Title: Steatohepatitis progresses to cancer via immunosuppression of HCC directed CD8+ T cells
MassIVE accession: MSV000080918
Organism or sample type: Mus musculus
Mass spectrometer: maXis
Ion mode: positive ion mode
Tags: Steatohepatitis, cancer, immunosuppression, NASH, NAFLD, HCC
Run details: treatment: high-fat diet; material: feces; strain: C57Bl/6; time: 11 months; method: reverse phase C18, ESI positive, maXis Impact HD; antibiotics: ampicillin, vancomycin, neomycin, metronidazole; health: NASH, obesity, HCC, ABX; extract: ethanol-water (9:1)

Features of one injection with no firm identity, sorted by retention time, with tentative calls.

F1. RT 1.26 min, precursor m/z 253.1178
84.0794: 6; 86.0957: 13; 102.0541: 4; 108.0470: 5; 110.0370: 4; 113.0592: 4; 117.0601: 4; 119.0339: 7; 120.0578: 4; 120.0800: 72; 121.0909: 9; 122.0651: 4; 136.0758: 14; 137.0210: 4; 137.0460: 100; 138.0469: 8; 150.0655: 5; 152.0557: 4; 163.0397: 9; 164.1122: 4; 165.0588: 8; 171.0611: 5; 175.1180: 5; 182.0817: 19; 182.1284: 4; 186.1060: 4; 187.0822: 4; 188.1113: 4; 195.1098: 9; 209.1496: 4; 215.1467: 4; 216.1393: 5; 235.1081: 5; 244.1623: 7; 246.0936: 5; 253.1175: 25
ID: Tentative composition C12H17N2O4+. A better scan would help confirm this. Confidence 0.70.
Peak formulas, by exact mass: 84.0794 = C5H10N+; 86.0957 = C5H12N+; 119.0339 = C4H7O4+; 120.0800 = C8H10N+; 136.0758 = C8H10NO+; 163.0397 = C9H7O3+ (C3H10N2O lost); 182.0817 = C9H12NO3+ (C3H5NO lost); 235.1081 = C12H15N2O3+ (H2O lost); 253.1175 = C12H17N2O4+ (precursor)
Chance of each structure for C12H16N2O4 [M+H]+: H-Phe-Ser-OH, NC(Cc1ccccc1)C(=O)NC(CO)C(=O)O: 49%; something else: 51%

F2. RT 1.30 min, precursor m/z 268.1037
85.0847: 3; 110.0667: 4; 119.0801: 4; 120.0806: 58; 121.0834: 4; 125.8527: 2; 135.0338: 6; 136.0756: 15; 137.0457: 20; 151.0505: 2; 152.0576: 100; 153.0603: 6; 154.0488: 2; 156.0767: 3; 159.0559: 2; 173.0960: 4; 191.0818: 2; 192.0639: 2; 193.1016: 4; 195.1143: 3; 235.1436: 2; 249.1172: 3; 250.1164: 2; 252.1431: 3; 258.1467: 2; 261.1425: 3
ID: [M+H]+ of C10H13N5O4; best candidate, uncertain: 2'-Deoxyguanosine, N=c1nc(O)c2ncn(C3CC(O)C(CO)O3)c2[nH]1. Class: Purine nucleosides. Confidence 0.55.
Peak formulas, by exact mass: 120.0806 = C8H10N+; 136.0756 = C8H10NO+; 137.0457 = C5H5N4O+; 152.0576 = C5H6N5O+
Chance of each structure for C10H13N5O4 [M+H]+: 2'-Deoxyguanosine, N=c1nc(O)c2ncn(C3CC(O)C(CO)O3)c2[nH]1: 55%; Nc1nc(=O)c2ncn(C3OC(CO)CC3O)c2[nH]1: 4%; something else: 41%

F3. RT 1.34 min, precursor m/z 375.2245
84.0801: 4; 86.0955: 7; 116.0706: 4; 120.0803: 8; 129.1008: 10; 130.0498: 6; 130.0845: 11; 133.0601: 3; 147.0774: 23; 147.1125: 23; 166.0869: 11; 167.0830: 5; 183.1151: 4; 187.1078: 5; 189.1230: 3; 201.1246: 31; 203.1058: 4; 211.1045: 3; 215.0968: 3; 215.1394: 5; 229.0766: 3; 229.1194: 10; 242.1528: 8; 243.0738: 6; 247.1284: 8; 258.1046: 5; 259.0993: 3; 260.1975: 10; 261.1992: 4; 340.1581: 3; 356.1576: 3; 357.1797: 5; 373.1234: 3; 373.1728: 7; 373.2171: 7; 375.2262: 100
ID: Tentative composition C16H31N4O6+. This spectrum alone may not be enough to confirm it. Confidence 0.72.
Peak formulas, by exact mass: 84.0801 = C5H10N+; 86.0955 = C5H12N+; 116.0706 = C5H10NO2+; 120.0803 = C8H10N+; 129.1008 = C6H13N2O+; 130.0498 = C5H8NO3+; 133.0601 = C4H9N2O3+; 147.0774 = C5H11N2O3+; 147.1125 = C6H15N2O2+; 166.0869 = C9H12NO2+; 167.0830 = C8H11N2O2+; 183.1151 = C9H15N2O2+; 187.1078 = C8H15N2O3+; 189.1230 = C8H17N2O3+; 201.1246 = C9H17N2O3+; 211.1045 = C5H15N4O5+; 215.0968 = C4H15N4O6+; 215.1394 = C10H19N2O3+; 229.1194 = C10H17N2O4+; 247.1284 = C10H19N2O5+; 260.1975 = C12H26N3O3+; 375.2262 = C16H31N4O6+ (precursor)

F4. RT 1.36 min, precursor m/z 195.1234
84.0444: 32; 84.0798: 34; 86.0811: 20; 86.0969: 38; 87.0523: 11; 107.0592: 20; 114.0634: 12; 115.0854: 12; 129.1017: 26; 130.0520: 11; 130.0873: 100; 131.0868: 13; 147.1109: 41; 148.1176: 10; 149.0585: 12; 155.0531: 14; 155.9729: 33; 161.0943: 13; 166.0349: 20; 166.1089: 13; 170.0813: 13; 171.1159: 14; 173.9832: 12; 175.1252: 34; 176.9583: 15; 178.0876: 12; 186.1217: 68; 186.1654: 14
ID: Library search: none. Formula: undetermined. Small ions: 115.0854 C5H11N2O+, 86.0969 C5H12N+, 84.0798 C5H10N+.

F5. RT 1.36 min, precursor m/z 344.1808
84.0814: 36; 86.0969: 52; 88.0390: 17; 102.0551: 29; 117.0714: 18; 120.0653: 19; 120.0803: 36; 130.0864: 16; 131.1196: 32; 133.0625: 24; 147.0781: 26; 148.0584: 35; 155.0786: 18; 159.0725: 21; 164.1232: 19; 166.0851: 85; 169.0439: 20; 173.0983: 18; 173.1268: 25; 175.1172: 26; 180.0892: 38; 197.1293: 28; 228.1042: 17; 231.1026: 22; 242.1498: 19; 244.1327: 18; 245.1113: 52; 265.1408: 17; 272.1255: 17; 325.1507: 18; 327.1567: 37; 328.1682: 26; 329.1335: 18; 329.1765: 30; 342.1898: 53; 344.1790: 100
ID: Tentative composition C15H26N3O6+. This spectrum alone may not be enough to confirm it. Confidence 0.68.
Peak formulas, by exact mass: 84.0814 = C5H10N+; 86.0969 = C5H12N+; 88.0390 = C3H6NO2+; 102.0551 = C4H8NO2+; 117.0714 = C9H9+; 120.0653 = C4H10NO3+; 120.0803 = C8H10N+; 130.0864 = C6H12NO2+; 131.1196 = C6H15N2O+; 133.0625 = C4H9N2O3+; 147.0781 = C5H11N2O3+; 166.0851 = C9H12NO2+; 173.0983 = C12H13O+; 197.1293 = C10H17N2O2+; 228.1042 = C14H14NO2+; 231.1026 = C14H15O3+; 242.1498 = C11H20N3O3+; 245.1113 = C10H17N2O5+ (C5H9NO lost); 265.1408 = C10H21N2O6+ (C5H5N lost); 272.1255 = C11H18N3O5+ (C4H8O lost); 327.1567 = C15H23N2O6+ (NH3 lost); 344.1790 = C15H26N3O6+ (precursor)
Chance of each structure for C15H25N3O6 [M+H]+: Glu-Val-Pro, CC(C)C(NC(=O)C(N)CCC(=O)O)C(=O)N1CCCC1C(=O)O: 44%; something else: 56%

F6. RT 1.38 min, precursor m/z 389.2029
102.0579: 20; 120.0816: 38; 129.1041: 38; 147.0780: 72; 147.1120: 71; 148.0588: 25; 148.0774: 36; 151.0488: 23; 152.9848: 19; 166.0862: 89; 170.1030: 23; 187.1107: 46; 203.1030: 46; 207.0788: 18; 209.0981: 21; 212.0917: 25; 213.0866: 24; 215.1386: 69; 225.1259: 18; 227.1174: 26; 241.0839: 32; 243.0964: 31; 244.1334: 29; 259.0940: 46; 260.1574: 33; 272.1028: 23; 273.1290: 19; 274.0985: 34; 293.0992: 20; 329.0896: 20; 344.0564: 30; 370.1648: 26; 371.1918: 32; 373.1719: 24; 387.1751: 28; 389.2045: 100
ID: C16H29N4O7+; most likely C16H28N4O7 as [M+H]+. No structure assigned. A better scan would help confirm this. Confidence 0.71.
Peak formulas, by exact mass: 120.0816 = C8H10N+; 129.1041 = C6H13N2O+; 147.0780 = C5H11N2O3+; 147.1120 = C6H15N2O2+; 148.0774 = C9H10NO+; 151.0488 = C7H7N2O2+; 166.0862 = C9H12NO2+; 203.1030 = C8H15N2O4+; 212.0917 = C10H14NO4+; 213.0866 = C9H13N2O4+; 215.1386 = C10H19N2O3+; 227.1174 = C14H15N2O+; 244.1334 = C15H18NO2+; 259.0940 = C10H15N2O6+; 272.1028 = C14H14N3O3+; 371.1918 = C16H27N4O6+ (H2O lost); 373.1719 = C15H25N4O7+ (CH4 lost); 389.2045 = C16H29N4O7+ (precursor)
Chance of each structure for C16H28N4O7 [M+H]+: Leu-Glu-Gln, CC(C)CC(N)C(=O)NC(CCC(=O)O)C(=O)NC(CCC(N)=O)C(=O)O: 14%; Ile-Glu-Gln, CCC(C)C(N)C(=O)NC(CCC(=O)O)C(=O)NC(CCC(N)=O)C(=O)O: 8%; something else: 78%

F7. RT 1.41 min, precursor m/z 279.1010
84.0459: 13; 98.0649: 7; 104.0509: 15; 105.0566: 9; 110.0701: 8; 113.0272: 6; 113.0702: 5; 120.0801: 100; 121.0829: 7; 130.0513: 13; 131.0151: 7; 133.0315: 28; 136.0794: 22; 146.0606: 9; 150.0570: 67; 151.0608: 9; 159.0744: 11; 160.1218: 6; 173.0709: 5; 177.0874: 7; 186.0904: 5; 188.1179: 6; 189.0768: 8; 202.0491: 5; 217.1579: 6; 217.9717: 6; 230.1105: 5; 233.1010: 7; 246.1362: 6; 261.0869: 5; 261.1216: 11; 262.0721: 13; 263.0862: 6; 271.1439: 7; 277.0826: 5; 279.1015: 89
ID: C10H19N2O5S+; most likely C10H18N2O5S as [M+H]+. No structure assigned. Class: Carboxylic acids and derivatives. Confidence 0.84.
Peak formulas, by exact mass: 84.0459 = C4H6NO+; 104.0509 = C7H6N+; 105.0566 = C4H9O3+; 113.0702 = C5H9N2O+; 120.0801 = C8H10N+; 130.0513 = C5H8NO3+; 131.0151 = C5H7O2S+; 133.0315 = C5H9O2S+; 136.0794 = C5H14NOS+; 146.0606 = C9H8NO+; 150.0570 = C5H12NO2S+; 173.0709 = C10H9N2O+; 177.0874 = C6H13N2O4+; 189.0768 = C8H13O5+ (C2H6N2S lost); 262.0721 = C10H16NO5S+ (NH3 lost); 279.1015 = C10H19N2O5S+ (precursor)
Chance of each structure for C10H18N2O5S [M+H]+: gamma-Glutamylmethionine, CSCCC(NC(=O)CCC(N)C(=O)O)C(=O)O: 43%; CCOC(=O)C(CS)NC(=O)CCC(N)C(=O)O: 4%; something else: 53%

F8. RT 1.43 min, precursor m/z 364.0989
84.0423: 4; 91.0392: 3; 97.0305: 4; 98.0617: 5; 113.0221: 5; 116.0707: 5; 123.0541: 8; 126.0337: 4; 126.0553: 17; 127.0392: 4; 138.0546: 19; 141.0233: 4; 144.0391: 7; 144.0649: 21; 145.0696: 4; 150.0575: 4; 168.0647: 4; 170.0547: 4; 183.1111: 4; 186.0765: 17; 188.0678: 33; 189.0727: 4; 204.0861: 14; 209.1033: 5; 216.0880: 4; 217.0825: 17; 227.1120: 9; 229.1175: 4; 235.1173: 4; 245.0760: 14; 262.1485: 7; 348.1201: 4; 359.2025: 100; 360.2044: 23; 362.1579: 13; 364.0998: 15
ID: Tentative composition C12H18N3O10+. A better scan would help confirm this. Confidence 0.74.
Peak formulas, by exact mass: 98.0617 = C5H8NO+; 116.0707 = C5H10NO2+; 123.0541 = C6H7N2O+; 126.0553 = C6H8NO2+; 138.0546 = C7H8NO2+; 144.0391 = C4H6N3O3+; 144.0649 = C6H10NO3+; 170.0547 = C6H8N3O3+; 186.0765 = C8H12NO4+; 188.0678 = C6H10N3O4+; 204.0861 = C8H14NO5+; 216.0880 = C9H14NO5+; 217.0825 = C8H13N2O5+; 245.0760 = C9H13N2O6+; 364.0998 = C12H18N3O10+ (precursor)
Chance of each structure for C12H17N3O10 [M+H]+: O=C(O)C1OC(OCCn2c([N+](=O)[O-])cnc2CO)C(O)C(O)C1O: 24%; O=C(O)C1OC(OCc2ncc([N+](=O)[O-])n2CCO)C(O)C(O)C1O (in silico): 4%; something else: 72%

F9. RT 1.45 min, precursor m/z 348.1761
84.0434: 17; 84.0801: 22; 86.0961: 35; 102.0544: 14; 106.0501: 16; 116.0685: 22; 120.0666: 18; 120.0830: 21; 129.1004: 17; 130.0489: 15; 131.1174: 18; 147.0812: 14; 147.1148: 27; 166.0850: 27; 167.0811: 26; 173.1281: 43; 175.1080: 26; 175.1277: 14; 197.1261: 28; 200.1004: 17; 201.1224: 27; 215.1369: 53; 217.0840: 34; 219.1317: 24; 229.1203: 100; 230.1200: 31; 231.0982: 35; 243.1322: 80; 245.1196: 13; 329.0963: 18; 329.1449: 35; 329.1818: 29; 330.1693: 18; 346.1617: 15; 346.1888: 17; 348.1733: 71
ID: C14H26N3O7+; most likely C14H25N3O7 as [M+H]+. No structure assigned. A better scan would help confirm this. Confidence 0.89.
Peak formulas, by exact mass: 84.0434 = C4H6NO+; 84.0801 = C5H10N+; 86.0961 = C5H12N+; 102.0544 = C4H8NO2+; 106.0501 = C3H8NO3+; 120.0666 = C4H10NO3+; 130.0489 = C5H8NO3+; 131.1174 = C6H15N2O+; 147.0812 = C10H11O+; 147.1148 = C6H15N2O2+; 166.0850 = C9H12NO2+; 167.0811 = C8H11N2O2+; 173.1281 = C8H17N2O2+; 175.1080 = C7H15N2O3+; 201.1224 = C9H17N2O3+; 217.0840 = C8H13N2O5+; 229.1203 = C10H17N2O4+; 231.0982 = C9H15N2O5+; 243.1322 = C11H19N2O4+; 330.1693 = C14H24N3O6+ (H2O lost); 348.1733 = C14H26N3O7+ (precursor)

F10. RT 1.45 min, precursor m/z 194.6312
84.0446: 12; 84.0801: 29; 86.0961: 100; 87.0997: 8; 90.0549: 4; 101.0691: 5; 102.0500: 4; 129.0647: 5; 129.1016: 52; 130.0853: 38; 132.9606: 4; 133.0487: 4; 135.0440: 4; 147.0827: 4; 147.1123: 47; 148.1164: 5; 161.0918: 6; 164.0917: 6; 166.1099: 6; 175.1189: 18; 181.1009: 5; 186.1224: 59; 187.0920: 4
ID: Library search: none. Formula: undetermined.

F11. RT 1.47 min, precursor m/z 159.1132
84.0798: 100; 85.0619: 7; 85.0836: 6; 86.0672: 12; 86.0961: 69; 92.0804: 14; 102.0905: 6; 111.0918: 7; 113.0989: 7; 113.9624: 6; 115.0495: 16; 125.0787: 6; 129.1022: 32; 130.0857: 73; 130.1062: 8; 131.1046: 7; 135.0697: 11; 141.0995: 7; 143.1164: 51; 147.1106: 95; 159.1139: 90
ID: Tentative composition C7H15N2O2+. Possibly formed in the source. Confidence 0.65.
Peak formulas, by exact mass: 84.0798 = C5H10N+ (C2H5NO2 lost); 86.0961 = C5H12N+ (C2H3NO2 lost); 102.0905 = C5H12NO+ (C2H3NO lost); 111.0918 = C6H11N2+ (CH4O2 lost); 115.0495 = C4H7N2O2+ (C3H8 lost); 129.1022 = C6H13N2O+ (CH2O lost); 130.0857 = C6H12NO2+ (CH3N lost); 159.1139 = C7H15N2O2+ (precursor)

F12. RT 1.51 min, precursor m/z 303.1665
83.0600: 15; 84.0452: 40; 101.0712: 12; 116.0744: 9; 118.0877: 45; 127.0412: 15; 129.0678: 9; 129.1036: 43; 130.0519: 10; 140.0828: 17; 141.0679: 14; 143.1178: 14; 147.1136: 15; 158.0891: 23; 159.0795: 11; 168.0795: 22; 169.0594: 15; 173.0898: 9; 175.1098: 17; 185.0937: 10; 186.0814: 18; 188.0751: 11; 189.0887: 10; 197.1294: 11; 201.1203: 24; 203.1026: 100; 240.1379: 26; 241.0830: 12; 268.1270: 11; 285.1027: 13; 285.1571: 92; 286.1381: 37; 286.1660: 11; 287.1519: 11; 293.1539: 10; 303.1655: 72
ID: Tentative composition C12H23N4O5+. Confidence 0.58.
Peak formulas, by exact mass: 83.0600 = C4H7N2+; 84.0452 = C4H6NO+; 101.0712 = C4H9N2O+; 118.0877 = C5H12NO2+; 129.0678 = C5H9N2O2+; 129.1036 = C6H13N2O+; 130.0519 = C5H8NO3+; 140.0828 = C6H10N3O+; 141.0679 = C6H9N2O2+; 143.1178 = C7H15N2O+; 147.1136 = C6H15N2O2+; 169.0594 = C7H9N2O3+; 175.1098 = C7H15N2O3+; 185.0937 = C8H13N2O3+; 189.0887 = C7H13N2O4+; 197.1294 = C10H17N2O2+; 203.1026 = C8H15N2O4+; 268.1270 = C12H18N3O4+ (H2O + NH3 lost); 285.1571 = C12H21N4O4+ (H2O lost); 286.1381 = C12H20N3O5+ (NH3 lost); 303.1655 = C12H23N4O5+ (precursor)
Chance of each structure for C12H22N4O5 [M+H]+: Gln-Gly-Val, CC(C)C(NC(=O)CNC(=O)C(N)CCC(N)=O)C(=O)O: 10%; Gly-Gln-Val, CC(C)C(NC(=O)C(CCC(N)=O)NC(=O)CN)C(=O)O: 4%; something else: 86%

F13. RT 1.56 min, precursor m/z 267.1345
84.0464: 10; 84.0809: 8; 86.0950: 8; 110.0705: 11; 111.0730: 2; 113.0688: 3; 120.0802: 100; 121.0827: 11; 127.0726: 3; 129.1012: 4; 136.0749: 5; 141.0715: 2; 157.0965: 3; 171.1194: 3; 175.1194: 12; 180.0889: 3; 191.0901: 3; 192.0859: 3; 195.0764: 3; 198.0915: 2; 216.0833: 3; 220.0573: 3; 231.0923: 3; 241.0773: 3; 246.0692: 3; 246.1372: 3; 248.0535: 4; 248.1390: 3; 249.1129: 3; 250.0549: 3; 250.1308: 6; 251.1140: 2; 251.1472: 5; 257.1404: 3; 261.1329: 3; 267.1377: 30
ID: C13H19N2O4+; most likely C13H18N2O4 as [M+H]+. No structure assigned. A better scan would help confirm this. Confidence 0.73.
Peak formulas, by exact mass: 84.0809 = C5H10N+; 86.0950 = C5H12N+; 120.0802 = C8H10N+; 136.0749 = C8H10NO+; 267.1377 = C13H19N2O4+ (precursor)

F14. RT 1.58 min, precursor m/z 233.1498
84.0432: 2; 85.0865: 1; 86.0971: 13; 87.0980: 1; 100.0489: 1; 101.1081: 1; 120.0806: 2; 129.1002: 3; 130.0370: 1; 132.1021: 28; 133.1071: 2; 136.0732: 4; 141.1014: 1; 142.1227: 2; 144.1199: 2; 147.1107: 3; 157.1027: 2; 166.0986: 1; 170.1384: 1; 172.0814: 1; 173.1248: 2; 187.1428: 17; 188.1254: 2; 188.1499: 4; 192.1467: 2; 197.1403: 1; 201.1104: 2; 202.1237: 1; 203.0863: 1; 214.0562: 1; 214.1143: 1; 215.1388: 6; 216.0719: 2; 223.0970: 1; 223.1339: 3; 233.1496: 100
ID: C10H21N2O4+; most likely C10H20N2O4 as [M+H]+. No structure assigned. Class: Carboxylic acids and derivatives. Confidence 0.90.
Peak formulas, by exact mass: 84.0432 = C4H6NO+; 86.0971 = C5H12N+; 120.0806 = C8H10N+; 132.1021 = C6H14NO2+; 142.1227 = C8H16NO+ (C2H5NO3 lost); 187.1428 = C9H19N2O2+ (CH2O2 lost); 215.1388 = C10H19N2O3+ (H2O lost); 233.1496 = C10H21N2O4+ (precursor)

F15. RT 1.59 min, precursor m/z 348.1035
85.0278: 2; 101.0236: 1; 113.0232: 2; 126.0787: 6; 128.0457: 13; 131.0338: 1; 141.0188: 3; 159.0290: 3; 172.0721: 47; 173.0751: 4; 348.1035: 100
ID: [M+H]+ of C12H17N3O9; a weak lead is Cc1ncc([N+](=O)[O-])n1CCOC1OC(C(=O)O)C(O)C(O)C1O or something close to it. Class: Organooxygen compounds. Confidence 0.53.
Peak formulas, by exact mass: 85.0278 = C4H5O2+; 113.0232 = C5H5O3+; 128.0457 = C4H6N3O2+; 141.0188 = C6H5O4+; 159.0290 = C6H7O5+; 172.0721 = C6H10N3O3+; 348.1035 = C12H18N3O9+ (precursor)
Chance of each structure for C12H17N3O9 [M+H]+: Cc1ncc([N+](=O)[O-])n1CCOC1OC(C(=O)O)C(O)C(O)C1O: 53%; something else: 47%
